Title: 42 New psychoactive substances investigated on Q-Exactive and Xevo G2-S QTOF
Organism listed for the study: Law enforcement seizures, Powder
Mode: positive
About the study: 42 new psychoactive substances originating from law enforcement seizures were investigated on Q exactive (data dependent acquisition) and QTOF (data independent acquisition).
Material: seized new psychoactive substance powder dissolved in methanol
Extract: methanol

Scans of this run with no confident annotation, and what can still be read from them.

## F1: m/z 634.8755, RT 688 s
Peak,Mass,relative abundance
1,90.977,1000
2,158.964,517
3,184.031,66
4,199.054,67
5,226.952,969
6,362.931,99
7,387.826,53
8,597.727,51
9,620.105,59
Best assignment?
Reads as inorganic or metal-containing ion. Confidence 0.80.

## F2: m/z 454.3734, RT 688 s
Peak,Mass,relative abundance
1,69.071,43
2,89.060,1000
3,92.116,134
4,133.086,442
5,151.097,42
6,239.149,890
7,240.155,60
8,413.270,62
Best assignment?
Ion C23H52NO7+, likely [M+NH4]+ of C23H48O7; structure open. Confidence 0.77.
Fragment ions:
69.071: C5H9+
89.060: C4H9O2+
133.086: C6H13O3+
151.097: C6H15O4+
239.149: C10H23O6+

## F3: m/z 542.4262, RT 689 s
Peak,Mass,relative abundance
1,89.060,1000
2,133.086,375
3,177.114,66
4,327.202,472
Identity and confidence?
Ion C27H60NO9+, likely [M+NH4]+ of C27H56O9; structure open. Likely class: Organooxygen compounds. A better scan would help confirm this. Confidence 0.92.
Candidates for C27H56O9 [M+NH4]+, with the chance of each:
0.16 CCCCCCCCCCCOCCOCCOCCOCCOCCOCCOCCOCCO
0.09 CCCCCCCCCC(C)OCCOCCOCCOCCOCCOCCOCCOCCO (in silico)
0.04 CCCCCCCCC(CC)OCCOCCOCCOCCOCCOCCOCCOCCO (in silico)
0.71 something else
Fragment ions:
89.060: C4H9O2+
133.086: C6H13O3+
177.114: C8H17O4+
327.202: C14H31O8+

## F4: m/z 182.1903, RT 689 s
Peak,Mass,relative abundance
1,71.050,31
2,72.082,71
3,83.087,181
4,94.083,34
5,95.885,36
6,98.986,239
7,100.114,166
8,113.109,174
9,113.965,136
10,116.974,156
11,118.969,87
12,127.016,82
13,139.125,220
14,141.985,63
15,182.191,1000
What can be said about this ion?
Ion formula C12H24N+; adduct and structure open.

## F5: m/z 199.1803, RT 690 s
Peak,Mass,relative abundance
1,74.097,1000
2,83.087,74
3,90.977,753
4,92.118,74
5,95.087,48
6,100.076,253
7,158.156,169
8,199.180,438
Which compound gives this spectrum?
Ion formula probably C11H23N2O+. Confidence 0.61.
Candidates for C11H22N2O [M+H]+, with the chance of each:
0.49 3-cyclohexyl-1,1-diethylurea, CCN(CC)C(=O)NC1CCCCC1
0.51 something else
Fragment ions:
74.097: C4H12N+
83.087: C6H11+
95.087: C7H11+
100.076: C5H10NO+
199.180: C11H23N2O+ precursor

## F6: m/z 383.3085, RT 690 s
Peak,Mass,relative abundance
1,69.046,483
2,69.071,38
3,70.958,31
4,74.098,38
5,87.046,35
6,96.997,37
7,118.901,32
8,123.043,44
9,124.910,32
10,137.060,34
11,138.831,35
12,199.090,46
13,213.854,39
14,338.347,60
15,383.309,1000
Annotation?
Fragments with one fitting formula: 87.046 C4H7O2+, 74.098 C4H12N+, 69.071 C5H9+, 69.046 C3H5N2+.

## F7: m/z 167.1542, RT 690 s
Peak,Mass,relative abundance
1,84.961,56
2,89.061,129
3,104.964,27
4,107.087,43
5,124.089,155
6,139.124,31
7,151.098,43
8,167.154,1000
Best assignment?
Mass differences fit C2H4 to 139.124. Fragments with one fitting formula: 139.124 C8H15N2+, 107.087 C8H11+.

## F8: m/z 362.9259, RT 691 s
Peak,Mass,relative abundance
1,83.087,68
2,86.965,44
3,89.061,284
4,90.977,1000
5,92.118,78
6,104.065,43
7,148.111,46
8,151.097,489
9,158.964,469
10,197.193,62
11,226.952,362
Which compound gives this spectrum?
Likely salt cluster ion: C5H5O10Na6+. Confidence 0.94.

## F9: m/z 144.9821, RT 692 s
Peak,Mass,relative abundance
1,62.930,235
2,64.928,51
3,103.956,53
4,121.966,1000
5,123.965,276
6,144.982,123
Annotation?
Reads as inorganic or metal-containing ion. Confidence 0.80.

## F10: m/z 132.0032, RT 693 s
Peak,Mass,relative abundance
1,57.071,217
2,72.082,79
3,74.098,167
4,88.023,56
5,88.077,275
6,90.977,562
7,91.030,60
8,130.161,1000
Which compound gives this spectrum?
Not annotated.

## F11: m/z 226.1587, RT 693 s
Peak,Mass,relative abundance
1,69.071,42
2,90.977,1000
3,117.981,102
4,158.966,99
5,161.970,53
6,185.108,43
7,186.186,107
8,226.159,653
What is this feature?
Ion formula probably C16H20N+. Another ion of the same compound would help confirm this. Some main peaks are unassigned, so the spectrum may be mixed.

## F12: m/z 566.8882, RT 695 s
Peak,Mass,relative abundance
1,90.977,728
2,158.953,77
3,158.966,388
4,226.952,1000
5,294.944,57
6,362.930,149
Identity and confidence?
Reads as inorganic or metal-containing ion. Confidence 0.80.

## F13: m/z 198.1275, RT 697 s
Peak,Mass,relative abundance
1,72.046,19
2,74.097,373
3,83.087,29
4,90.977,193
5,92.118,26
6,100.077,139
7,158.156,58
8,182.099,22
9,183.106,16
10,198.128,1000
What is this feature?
Fragments with one fitting formula: 83.087 C6H11+, 74.097 C4H12N+.

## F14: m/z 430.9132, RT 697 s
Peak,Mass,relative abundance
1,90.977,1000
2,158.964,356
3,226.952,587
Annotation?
Reads as inorganic or metal-containing ion. Confidence 0.80.

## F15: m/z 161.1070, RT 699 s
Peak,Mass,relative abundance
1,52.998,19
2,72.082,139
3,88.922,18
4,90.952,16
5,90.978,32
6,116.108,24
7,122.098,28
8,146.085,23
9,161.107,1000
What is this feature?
Ion formula probably C10H13N2+. Confidence 0.54.
Fragment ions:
72.082: C4H10N+
122.098: C8H12N+
161.107: C10H13N2+ precursor
